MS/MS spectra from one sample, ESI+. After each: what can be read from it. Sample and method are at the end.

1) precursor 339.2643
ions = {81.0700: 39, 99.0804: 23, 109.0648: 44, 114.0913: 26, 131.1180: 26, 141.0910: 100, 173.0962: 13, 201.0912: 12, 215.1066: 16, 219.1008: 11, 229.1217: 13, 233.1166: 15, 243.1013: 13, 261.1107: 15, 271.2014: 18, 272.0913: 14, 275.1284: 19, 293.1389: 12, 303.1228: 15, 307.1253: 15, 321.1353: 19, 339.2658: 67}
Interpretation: By mass alone: 141.0910 C8H13O2+, 131.1180 C6H15N2O+, 114.0913 C6H12NO+, 109.0648 C7H9O+, 99.0804 C6H11O+, 81.0700 C6H9+. RT 5.1 min.

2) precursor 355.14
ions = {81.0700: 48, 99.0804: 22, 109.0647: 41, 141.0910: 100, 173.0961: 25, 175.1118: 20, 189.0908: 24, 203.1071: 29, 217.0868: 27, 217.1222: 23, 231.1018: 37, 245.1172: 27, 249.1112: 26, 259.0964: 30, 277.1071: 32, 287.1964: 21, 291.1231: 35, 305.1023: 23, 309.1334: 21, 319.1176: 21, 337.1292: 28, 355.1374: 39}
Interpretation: By mass alone: 141.0910 C8H13O2+, 109.0647 C7H9O+, 99.0804 C6H11O+, 81.0700 C6H9+. RT 5.1 min.

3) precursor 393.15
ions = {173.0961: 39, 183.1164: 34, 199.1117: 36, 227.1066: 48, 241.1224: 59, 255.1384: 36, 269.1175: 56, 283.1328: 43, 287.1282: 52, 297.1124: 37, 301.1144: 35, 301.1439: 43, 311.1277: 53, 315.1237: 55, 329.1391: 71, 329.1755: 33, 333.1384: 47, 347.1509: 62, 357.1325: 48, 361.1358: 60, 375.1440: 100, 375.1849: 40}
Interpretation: Unknown. RT 5.1 min.

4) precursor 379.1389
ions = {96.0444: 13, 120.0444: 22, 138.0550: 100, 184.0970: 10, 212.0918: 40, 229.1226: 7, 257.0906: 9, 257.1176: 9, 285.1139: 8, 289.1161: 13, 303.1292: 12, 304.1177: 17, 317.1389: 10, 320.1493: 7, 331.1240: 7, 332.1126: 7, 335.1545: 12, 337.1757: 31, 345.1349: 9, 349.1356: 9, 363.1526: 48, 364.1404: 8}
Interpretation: By mass alone: 138.0550 C7H8NO2+, 96.0444 C5H6NO+. RT 5.1 min.

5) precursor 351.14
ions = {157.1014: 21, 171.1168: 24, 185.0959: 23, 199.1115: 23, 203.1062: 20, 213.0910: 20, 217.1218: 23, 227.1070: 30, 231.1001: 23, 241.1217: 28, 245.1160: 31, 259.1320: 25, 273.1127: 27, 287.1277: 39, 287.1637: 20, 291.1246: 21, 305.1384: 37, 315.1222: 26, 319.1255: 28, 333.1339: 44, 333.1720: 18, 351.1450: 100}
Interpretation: Likely calcium adduct ion: CaC18H28O2Cl+. (p = 0.52). RT 5.2 min.

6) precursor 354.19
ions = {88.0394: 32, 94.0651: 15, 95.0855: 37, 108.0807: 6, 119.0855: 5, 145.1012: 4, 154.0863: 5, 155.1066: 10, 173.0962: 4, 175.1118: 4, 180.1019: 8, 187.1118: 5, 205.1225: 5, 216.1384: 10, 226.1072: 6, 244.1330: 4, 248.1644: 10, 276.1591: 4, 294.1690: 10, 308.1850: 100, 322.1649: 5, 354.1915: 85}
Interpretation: By mass alone: 155.1066 C9H15O2+, 119.0855 C9H11+, 108.0807 C7H10N+, 95.0855 C7H11+, 94.0651 C6H8N+, 88.0394 C3H6NO2+. RT 5.2 min.

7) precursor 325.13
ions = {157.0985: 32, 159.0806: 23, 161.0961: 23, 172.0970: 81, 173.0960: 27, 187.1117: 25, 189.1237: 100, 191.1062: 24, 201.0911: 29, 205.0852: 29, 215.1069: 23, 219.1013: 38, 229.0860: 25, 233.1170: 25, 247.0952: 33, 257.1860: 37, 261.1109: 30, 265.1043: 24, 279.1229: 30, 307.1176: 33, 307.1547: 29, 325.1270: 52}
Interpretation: By mass alone: 172.0970 C8H14NO3+. RT 5.2 min.

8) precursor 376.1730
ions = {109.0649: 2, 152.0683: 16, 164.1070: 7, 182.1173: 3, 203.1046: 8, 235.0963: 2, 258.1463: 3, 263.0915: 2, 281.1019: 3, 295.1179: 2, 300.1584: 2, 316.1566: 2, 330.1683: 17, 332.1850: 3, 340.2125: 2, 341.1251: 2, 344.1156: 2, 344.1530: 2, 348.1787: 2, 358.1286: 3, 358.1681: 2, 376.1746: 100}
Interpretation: By mass alone: 164.1070 C10H14NO+, 109.0649 C7H9O+. RT 5.2 min.

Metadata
Source given for the study: environmental samples
MS platform: Q Exactive
Study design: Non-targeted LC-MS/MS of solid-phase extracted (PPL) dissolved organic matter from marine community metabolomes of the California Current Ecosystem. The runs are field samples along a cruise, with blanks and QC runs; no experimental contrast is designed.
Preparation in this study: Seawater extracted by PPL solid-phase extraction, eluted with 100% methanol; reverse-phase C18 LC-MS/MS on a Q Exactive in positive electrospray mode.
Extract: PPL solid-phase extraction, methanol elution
Latitude and longitude as deposited: 34.85 N, 121.42 W
Method: C18 reverse phase, positive ESI, Q Exactive
Material: seawater dissolved organic matter
Title: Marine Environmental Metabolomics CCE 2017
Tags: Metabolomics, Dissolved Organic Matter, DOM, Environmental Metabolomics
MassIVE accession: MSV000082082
